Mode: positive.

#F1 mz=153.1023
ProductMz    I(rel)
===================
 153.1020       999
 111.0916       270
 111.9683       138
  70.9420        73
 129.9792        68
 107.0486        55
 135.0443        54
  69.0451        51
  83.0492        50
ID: C8H13N2O+; most likely C8H12N2O as [M+H]+. No structure assigned. Estimated probability 0.90. Eluted at 51 s.
Assigned peaks: m/z 153.1020 precursor | m/z 111.0916 C6H11N2+ | m/z 107.0486 C7H7O+ | m/z 83.0492 C5H7O+ | m/z 69.0451 C3H5N2+

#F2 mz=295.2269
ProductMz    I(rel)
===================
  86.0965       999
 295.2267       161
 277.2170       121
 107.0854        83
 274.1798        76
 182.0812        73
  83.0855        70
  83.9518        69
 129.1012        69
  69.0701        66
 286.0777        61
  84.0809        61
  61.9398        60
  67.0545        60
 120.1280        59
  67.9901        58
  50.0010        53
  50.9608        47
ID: Mass differences fit H2O to 277.2170. Low-mass fragments fit 107.0854 C8H11+, 86.0965 C5H12N+, 84.0809 C5H10N+, 83.0855 C6H11+, 69.0701 C5H9+, 67.0545 C5H7+. Often a marker: 86.0965 (leucine or isoleucine immonium); isomers are possible. No confident formula. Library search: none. Eluted at 56 s.

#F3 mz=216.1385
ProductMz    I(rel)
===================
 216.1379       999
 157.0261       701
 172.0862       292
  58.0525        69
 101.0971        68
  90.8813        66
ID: Best ion formula, uncertain: C14H18NO+. This scan alone may not settle the call. Eluted at 65 s.

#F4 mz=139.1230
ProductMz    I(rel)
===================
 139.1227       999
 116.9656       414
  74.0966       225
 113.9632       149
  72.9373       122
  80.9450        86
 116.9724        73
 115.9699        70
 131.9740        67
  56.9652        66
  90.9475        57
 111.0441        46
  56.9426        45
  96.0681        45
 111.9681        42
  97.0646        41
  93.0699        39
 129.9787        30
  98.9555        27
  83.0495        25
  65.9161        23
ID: Best ion formula, uncertain: C8H15N2+. This spectrum alone may not be enough to confirm it. Eluted at 60 s.

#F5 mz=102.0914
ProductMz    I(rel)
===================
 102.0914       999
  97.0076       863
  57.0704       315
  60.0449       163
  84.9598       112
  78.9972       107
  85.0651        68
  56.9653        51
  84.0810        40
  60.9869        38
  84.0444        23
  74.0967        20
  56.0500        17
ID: Ion formula C5H12NO+; adduct and structure open. Eluted at 43 s.

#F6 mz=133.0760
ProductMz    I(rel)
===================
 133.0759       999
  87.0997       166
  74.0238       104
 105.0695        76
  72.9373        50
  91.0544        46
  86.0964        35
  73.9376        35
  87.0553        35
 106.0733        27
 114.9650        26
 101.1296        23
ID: Ion formula C8H9N2+; adduct and structure open. This scan alone may not settle the call. Eluted at 36 s.

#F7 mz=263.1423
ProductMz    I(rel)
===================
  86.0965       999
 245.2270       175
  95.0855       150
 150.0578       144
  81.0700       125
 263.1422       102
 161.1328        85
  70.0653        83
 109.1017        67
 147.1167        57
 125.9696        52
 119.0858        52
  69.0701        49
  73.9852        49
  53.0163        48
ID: Tentatively Leu-met, CSCCC(NC(=O)C(N)CC(C)C)C(=O)O or a related isomer (C11H22N2O3S, [M+H]+). Class: Carboxylic acids and derivatives. This scan alone may not settle the call. Estimated probability 0.69. Eluted at 65 s.
Candidates for C11H22N2O3S [M+H]+, with the chance of each: Leu-met, CSCCC(NC(=O)C(N)CC(C)C)C(=O)O (23%) | H-Ile-Met-OH, CCC(C)C(N)C(=O)NC(CCSC)C(=O)O (6%) | something else (71%)
Assigned peaks: m/z 263.1422 precursor | m/z 150.0578 C5H12NO2S+ | m/z 119.0858 C9H11+ | m/z 109.1017 C8H13+ | m/z 95.0855 C7H11+ | m/z 86.0965 C5H12N+ | m/z 81.0700 C6H9+ | m/z 70.0653 C4H8N+ | m/z 69.0701 C5H9+

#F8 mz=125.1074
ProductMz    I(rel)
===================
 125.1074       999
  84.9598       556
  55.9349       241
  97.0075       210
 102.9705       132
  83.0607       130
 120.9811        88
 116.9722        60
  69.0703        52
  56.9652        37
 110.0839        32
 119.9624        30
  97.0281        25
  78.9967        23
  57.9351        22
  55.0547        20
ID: Ion formula C7H13N2+; adduct and structure open. This scan alone may not settle the call. Much of the strong signal is not assigned to this ion. Eluted at 45 s.

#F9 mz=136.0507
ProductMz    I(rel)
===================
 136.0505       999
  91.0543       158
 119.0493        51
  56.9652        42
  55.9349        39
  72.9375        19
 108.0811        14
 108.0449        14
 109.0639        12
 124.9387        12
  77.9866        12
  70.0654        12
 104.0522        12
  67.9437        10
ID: Best ion formula, uncertain: C6H6N3O+. This ion alone may not settle the call. Eluted at 34 s.

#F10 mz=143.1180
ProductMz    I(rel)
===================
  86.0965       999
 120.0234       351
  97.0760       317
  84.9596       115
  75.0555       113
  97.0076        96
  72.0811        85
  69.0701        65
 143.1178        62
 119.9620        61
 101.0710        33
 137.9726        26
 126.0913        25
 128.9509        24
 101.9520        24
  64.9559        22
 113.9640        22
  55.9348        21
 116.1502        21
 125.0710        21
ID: C7H15N2O+; most likely C7H14N2O as [M+H]+. No structure assigned. This scan alone may not settle the call. Estimated probability 0.84. Eluted at 34 s.
Assigned peaks: m/z 143.1178 precursor | m/z 97.0760 C5H9N2+ | m/z 86.0965 C5H12N+ | m/z 75.0555 C2H7N2O+ | m/z 72.0811 C4H10N+ | m/z 69.0701 C5H9+

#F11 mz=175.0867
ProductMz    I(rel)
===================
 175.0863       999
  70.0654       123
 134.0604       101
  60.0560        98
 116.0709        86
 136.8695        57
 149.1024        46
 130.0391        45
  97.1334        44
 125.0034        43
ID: Best ion formula, uncertain: C10H11N2O+. Eluted at 59 s.

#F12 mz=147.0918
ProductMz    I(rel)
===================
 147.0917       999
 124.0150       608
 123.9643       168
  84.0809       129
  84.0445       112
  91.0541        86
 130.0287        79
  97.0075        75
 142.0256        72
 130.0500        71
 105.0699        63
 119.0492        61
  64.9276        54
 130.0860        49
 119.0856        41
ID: Best ion formula, uncertain: C9H11N2+. This ion alone may not settle the call. Eluted at 46 s.

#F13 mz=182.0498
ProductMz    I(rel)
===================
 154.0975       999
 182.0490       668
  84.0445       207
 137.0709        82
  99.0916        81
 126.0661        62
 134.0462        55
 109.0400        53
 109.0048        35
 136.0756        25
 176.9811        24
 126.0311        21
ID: Low-mass fragments fit 137.0709 C7H9N2O+, 134.0462 C5H4N5+, 109.0400 C5H5N2O+. No confident formula. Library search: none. Eluted at 44 s.

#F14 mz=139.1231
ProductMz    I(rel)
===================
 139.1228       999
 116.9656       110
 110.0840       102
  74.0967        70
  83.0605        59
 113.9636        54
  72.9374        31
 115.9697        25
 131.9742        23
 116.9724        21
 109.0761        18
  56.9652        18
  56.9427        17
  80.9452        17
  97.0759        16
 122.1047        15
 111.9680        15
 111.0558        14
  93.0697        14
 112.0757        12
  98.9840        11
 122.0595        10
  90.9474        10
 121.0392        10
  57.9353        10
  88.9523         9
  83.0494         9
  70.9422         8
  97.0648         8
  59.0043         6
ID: Best ion formula, uncertain: C8H15N2+. Eluted at 37 s.

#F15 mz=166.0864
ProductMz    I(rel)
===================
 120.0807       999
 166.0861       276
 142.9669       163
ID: [M+H]+ of C9H11NO2, probably Phenylalanine, NC(Cc1ccccc1)C(=O)O. Class: Carboxylic acids and derivatives. This scan alone may not settle the call. Estimated probability 0.83. Eluted at 63 s.
Candidates for C9H11NO2 [M+H]+, with the chance of each: Phenylalanine, NC(Cc1ccccc1)C(=O)O (83%) | something else (17%)
Assigned peaks: m/z 166.0861 precursor | m/z 120.0807 C8H10N+ phenylalanine immonium

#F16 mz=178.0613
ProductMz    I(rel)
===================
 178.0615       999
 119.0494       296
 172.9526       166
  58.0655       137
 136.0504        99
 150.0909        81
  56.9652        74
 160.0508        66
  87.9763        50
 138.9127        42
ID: C8H8N3O2+; most likely C8H7N3O2 as [M+H]+. No structure assigned. Eluted at 42 s.

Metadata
Source given for the study: environmental samples
Acquired on: Q Exactive
Preparation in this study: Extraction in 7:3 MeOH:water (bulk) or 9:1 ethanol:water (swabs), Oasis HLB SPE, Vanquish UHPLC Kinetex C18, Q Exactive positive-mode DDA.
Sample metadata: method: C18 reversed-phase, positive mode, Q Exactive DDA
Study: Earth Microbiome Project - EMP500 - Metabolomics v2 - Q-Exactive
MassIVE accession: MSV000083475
